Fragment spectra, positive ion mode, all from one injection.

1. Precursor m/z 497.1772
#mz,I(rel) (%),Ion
179.1124,4,
183.1129,4,
233.0560,9,C14H10NaO2+
233.0813,15,C13H13O4+
249.0383,4,
261.0679,7,
261.1078,19,C13H18NaO4+
313.1571,4,
327.1720,4,
337.1113,9,
338.1042,5,
381.0751,7,
381.1078,9,
458.2367,5,
465.2863,5,
494.2635,6,
495.2555,5,
497.1750,100,C25H30NaO9+ precursor
Annotation: Ion C25H30NaO9+, likely [M+Na]+ of C25H30O9; structure open. This scan alone may not settle the call. (p = 0.86). Elutes at 5.1 min.

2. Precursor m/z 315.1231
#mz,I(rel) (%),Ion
93.9975,3,
105.0357,13,
149.0065,3,
149.0602,100,C9H9O2+ (loss of C9H10O3)
150.0613,15,
163.0681,6,
189.1046,3,
193.1521,3,
231.1409,3,
237.1729,3,
277.2213,6,
278.2215,3,
279.2290,6,
281.2219,3,
295.1729,5,
295.2224,12,
296.2153,6,
296.2366,7,
Annotation: [M+H]+ of C18H18O5; a weak lead is Diethylene glycol dibenzoate, O=C(OCCOCCOC(=O)c1ccccc1)c1ccccc1 or something close to it. (p = 0.58). Elutes at 5.3 min.
Ranked candidates for C18H18O5 [M+H]+: Diethylene glycol dibenzoate, O=C(OCCOCCOC(=O)c1ccccc1)c1ccccc1 (0.43) | none of these (0.57)

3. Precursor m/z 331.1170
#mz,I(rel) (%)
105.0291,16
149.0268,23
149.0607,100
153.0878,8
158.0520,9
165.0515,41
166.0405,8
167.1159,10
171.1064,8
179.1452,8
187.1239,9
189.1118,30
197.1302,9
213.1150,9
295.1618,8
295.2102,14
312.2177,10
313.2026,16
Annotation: Ion formula C18H19O6+; adduct and structure open. This scan alone may not settle the call. Elutes at 4.7 min.

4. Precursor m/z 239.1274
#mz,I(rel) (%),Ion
105.0177,6,C3H5O4+ (loss of C10H14)
105.0374,7,
117.0902,7,C6H13O2+ (loss of C7H6O2)
123.1196,4,
149.1353,6,
163.0498,10,
163.0765,100,C10H11O2+ (loss of C3H8O2)
164.0530,5,
164.0829,16,
181.0828,4,
181.1114,4,
221.1042,4,
221.1443,4,
223.1140,5,
223.1536,3,
227.0525,4,
235.0792,4,
239.1286,10,C13H19O4+ precursor
Annotation: Ion C13H19O4+, likely [M+H]+ of C13H18O4; structure open. This scan alone may not settle the call. (p = 0.88). Elutes at 4.6 min.
Ranked candidates for C13H18O4 [M+H]+: 1-(2-hydroxypropoxy)propan-2-yl benzoate, CC(O)COCC(C)OC(=O)c1ccccc1 (0.30) | 1-(1-hydroxypropan-2-yloxy)propan-2-yl benzoate, CC(CO)OCC(C)OC(=O)c1ccccc1 (0.07) | none of these (0.63)

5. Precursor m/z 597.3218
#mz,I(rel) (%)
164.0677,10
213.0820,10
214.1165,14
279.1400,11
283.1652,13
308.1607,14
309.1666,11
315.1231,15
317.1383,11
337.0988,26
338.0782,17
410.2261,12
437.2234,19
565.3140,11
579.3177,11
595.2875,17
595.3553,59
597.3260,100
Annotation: Ion formula probably C29H50NaO11+. Another ion of the same compound would help confirm this. Elutes at 5.2 min.

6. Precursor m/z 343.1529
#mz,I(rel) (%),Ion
95.0861,3,
105.0316,15,
107.0826,3,
123.0842,3,
123.1165,3,
125.0547,4,
141.0816,3,
149.0532,4,
163.0407,17,C9H7O3+ (loss of C11H16O2)
163.0754,100,C10H11O2+ (loss of C10H12O3)
164.0576,3,
164.0809,13,
166.0952,3,
183.0715,3,
221.1084,3,
268.1070,3,
291.1848,3,
341.1984,3,
Annotation: Tentatively Di(propylene glycol) dibenzoate, CC(COCC(C)OC(=O)c1ccccc1)OC(=O)c1ccccc1 (C20H22O5, [M+H]+). This scan alone may not settle the call. (p = 0.59). Elutes at 5.0 min.
Ranked candidates for C20H22O5 [M+H]+: Di(propylene glycol) dibenzoate, CC(COCC(C)OC(=O)c1ccccc1)OC(=O)c1ccccc1 (0.59) | 2-(2-benzoyloxypropoxy)propyl benzoate, CC(COC(=O)c1ccccc1)OCC(C)OC(=O)c1ccccc1 (0.07) | 3-(3-benzoyloxypropoxy)propyl benzoate, O=C(OCCCOCCCOC(=O)c1ccccc1)c1ccccc1 (0.07) | none of these (0.27)

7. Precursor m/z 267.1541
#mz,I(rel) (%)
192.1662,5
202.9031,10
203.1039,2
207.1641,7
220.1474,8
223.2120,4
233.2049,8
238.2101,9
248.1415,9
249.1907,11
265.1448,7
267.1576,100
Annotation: Ion formula probably C13H24NaO4+. Another ion of the same compound would help confirm this. Elutes at 5.1 min.

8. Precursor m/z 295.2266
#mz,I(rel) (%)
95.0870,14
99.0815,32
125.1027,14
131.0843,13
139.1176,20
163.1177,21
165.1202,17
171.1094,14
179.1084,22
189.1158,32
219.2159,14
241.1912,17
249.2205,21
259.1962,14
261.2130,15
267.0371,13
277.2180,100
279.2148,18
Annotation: Ion formula C18H31O3+; adduct and structure open. Elutes at 5.3 min.

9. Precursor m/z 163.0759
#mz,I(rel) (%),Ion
105.0332,56,C7H5O+ (loss of C3H6O)
105.0689,7,C8H9+ (loss of C2H2O2)
106.0328,11,
107.0609,16,
163.0771,100,C10H11O2+ precursor
Annotation: Ion C10H11O2+, likely [M+H]+ of C10H10O2; structure open. (p = 0.79). Elutes at 4.7 min.
Ranked candidates for C10H10O2 [M+H]+: [6-(2-methoxyethenyl)cyclohexa-2,4-dien-1-ylidene]methanone, COC=CC1C=CC=CC1=C=O (0.37) | Benzoylacetone, CC(=O)CC(=O)c1ccccc1 (0.13) | 1-(7-methoxycyclohepta-1,3,4,6-tetraen-1-yl)ethanone, COC1=CC=C=CC=C1C(C)=O (0.05) | none of these (0.45)

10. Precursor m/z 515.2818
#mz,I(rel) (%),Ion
163.0705,7,
164.0777,6,
167.0949,8,
173.0820,9,C8H13O4+
217.1215,6,
220.0878,9,
261.0984,8,C11H17O7+
267.1696,9,
269.0597,6,
269.0958,17,
269.1385,100,
270.0775,6,
270.1454,7,
305.1388,12,
307.1243,7,
307.1488,8,C15H24NaO5+
344.1802,7,
513.2678,7,
Annotation: Tentatively dibutyl (s)-malate, CCCCOC(=O)CC(O)C(=O)OCCCC (C12H22O5, [2M+Na]+). Another ion of the same compound would help confirm this. (p = 0.69). Elutes at 4.9 min.

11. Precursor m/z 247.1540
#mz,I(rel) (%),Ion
88.9903,8,
89.0246,68,C3H5O3+ (loss of C9H18O2)
95.0489,16,C6H7O+ (loss of C6H16O4)
102.9660,4,
117.0126,16,
145.0857,78,C7H13O3+ (loss of C5H10O2)
146.0903,9,
155.0548,3,
173.0797,100,C8H13O4+ (loss of C4H10O)
189.1684,12,
191.0988,20,
192.0646,15,
196.9510,11,
200.0818,16,
203.1756,14,
211.1662,13,
231.1548,9,
Annotation: Ion C12H23O5+, likely [M+H]+ of C12H22O5; structure open. This scan alone may not settle the call. (p = 0.92). Elutes at 4.9 min.
Ranked candidates for C12H22O5 [M+H]+: dibutyl (s)-malate, CCCCOC(=O)CC(O)C(=O)OCCCC (0.17) | butyl 2-(2-butoxy-2-oxoethoxy)acetate, CCCCOC(=O)COCC(=O)OCCCC (0.05) | none of these (0.78)

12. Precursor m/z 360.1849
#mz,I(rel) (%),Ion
105.0306,8,
106.0428,7,
125.0977,8,C8H13O+
149.0600,3,
163.0770,100,C10H11O2+ (loss of C3H19NO8)
164.0569,3,
165.0804,6,
169.0233,5,
175.1377,6,
194.9933,6,
217.1553,4,
247.1160,4,C11H19O6+ (loss of C2H11NO4)
261.1851,5,
290.1454,5,
323.1939,6,
327.1811,4,
335.1234,4,
343.1489,11,
Annotation: Ion formula probably C13H30NO10+. The call may need more than this one scan. (p = 0.58). Elutes at 4.6 min.

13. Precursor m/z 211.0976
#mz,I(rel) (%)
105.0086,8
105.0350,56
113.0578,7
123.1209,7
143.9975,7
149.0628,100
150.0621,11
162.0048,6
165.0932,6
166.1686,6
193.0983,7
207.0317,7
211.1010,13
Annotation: Ion formula C11H15O4+; adduct and structure open. This scan alone may not settle the call. Much of the strong signal is not assigned to this ion. Elutes at 4.9 min.

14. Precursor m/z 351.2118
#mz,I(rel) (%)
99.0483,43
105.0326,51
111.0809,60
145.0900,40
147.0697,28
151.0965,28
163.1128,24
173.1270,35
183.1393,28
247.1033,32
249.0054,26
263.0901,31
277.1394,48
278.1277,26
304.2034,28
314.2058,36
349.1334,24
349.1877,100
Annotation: Ion formula probably C20H31O5+. This scan alone may not settle the call. Elutes at 4.9 min.

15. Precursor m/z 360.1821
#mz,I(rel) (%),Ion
105.0365,25,
106.0383,7,
109.0720,8,
148.0459,6,
163.0767,100,C10H11O2+ (loss of C10H15NO3)
164.0829,24,
179.0819,14,
195.1405,6,
211.1665,7,
213.0519,8,
245.1150,6,C15H17O3+ (loss of C5H9NO2)
287.2067,6,
295.2265,6,
299.0833,6,
299.1441,8,
312.1300,7,
323.2147,9,
341.1453,6,
Annotation: Ion formula probably C20H26NO5+. This scan alone may not settle the call. (p = 0.84). Elutes at 5.2 min.

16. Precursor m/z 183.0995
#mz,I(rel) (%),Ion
104.9752,4,
107.0870,11,C8H11+ (loss of C2H4O3)
123.0467,14,
141.9700,10,
165.0920,35,C10H13O2+ (loss of H2O)
183.0998,100,C10H15O3+ precursor
Annotation: Ion formula probably C10H15O3+. (p = 0.51). Elutes at 5.3 min.
Ranked candidates for C10H14O3 [M+H]+: 4-[(1S)-1-hydroxybutyl]benzene-1,2-diol, CCCC(O)c1ccc(O)c(O)c1 (0.10) | none of these (0.90)

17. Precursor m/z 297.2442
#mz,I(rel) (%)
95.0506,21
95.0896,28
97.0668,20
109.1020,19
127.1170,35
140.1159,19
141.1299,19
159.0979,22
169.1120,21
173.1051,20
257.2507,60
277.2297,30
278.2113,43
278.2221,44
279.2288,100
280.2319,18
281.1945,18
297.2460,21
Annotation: Ion formula C18H33O3+; adduct and structure open. This scan alone may not settle the call. Much of the strong signal is not assigned to this ion. Elutes at 5.2 min.

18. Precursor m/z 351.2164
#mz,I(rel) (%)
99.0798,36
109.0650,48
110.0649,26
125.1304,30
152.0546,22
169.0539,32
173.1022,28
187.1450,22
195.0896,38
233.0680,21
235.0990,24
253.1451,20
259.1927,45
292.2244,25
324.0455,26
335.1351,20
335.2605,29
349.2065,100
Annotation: Ion formula probably C20H31O5+. This scan alone may not settle the call. Elutes at 5.1 min.

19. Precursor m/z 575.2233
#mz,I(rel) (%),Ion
97.0715,5,
227.1254,9,
245.1382,10,
261.1097,65,
262.1178,8,
275.1973,7,C16H28NaO2+
337.1034,100,C18H18NaO5+
338.1068,23,
351.2116,9,
365.1369,63,
366.1409,10,
367.1509,6,
399.2148,6,
401.2339,6,
415.2269,6,
455.2766,5,
555.3326,6,
573.3172,6,
Annotation: Ion C31H36NaO9+, likely [M+Na]+ of C31H36O9; structure open. (p = 0.74). Elutes at 5.2 min.

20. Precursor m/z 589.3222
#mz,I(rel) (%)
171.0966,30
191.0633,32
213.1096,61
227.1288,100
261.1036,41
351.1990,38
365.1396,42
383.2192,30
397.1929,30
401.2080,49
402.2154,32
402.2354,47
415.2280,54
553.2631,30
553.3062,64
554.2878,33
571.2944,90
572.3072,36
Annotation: Ion formula C29H49O12+; adduct and structure open. This scan alone may not settle the call. Much of the strong signal is not assigned to this ion. Elutes at 5.1 min.

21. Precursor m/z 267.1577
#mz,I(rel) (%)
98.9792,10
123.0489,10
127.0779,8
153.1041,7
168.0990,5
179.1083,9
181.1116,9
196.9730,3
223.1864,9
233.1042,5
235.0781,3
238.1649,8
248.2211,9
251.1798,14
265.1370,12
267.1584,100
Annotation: Ion formula probably C15H23O4+. This scan alone may not settle the call. Elutes at 5.2 min.

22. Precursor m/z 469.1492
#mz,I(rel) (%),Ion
105.0317,15,C5H6NaO+
133.0857,8,C6H13O3+
154.0691,8,
167.1185,13,
186.1317,10,
233.0798,36,
261.1111,100,
261.1789,8,
262.0940,13,
277.1331,9,
287.0391,9,
367.2158,9,
401.3053,8,
430.3488,9,
453.3403,10,
454.2630,9,
467.2379,18,
469.1476,54,C23H26NaO9+ precursor
Annotation: Ion C23H26NaO9+, likely [M+Na]+ of C23H26O9; structure open. Another ion of the same compound would help confirm this. (p = 0.71). Elutes at 4.6 min.

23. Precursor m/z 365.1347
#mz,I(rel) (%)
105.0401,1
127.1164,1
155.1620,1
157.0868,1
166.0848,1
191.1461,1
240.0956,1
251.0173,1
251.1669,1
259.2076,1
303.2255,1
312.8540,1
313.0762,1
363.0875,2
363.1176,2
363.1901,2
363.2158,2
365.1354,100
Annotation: Ion formula C20H22NaO5+; adduct and structure open. Another ion of the same compound would help confirm this. Elutes at 5.3 min.

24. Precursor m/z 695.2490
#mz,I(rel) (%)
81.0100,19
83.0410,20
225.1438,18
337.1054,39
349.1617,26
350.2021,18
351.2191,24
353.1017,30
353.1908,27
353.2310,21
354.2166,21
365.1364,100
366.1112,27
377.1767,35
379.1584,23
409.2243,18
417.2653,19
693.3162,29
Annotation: Ranked ion formulas (unconfirmed): C28H43N2O18+, score 0.20. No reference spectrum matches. Elutes at 4.6 min.

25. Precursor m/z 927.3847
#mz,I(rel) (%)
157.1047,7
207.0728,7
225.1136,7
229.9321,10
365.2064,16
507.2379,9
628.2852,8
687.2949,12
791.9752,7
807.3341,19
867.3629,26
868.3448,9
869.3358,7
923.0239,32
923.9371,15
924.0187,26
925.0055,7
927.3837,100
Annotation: Neutral losses: C2H4O2 to 867.3629. Formula: undetermined. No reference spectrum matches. Elutes at 5.3 min.

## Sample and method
Sample origin: Homo sapiens
Mass spectrometer: maXis
Method: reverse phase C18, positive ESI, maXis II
Material: skin swab
Extract: 80% methanol
Clinical group: deceased
Treatment: decomposition of donor body outdoors
Title: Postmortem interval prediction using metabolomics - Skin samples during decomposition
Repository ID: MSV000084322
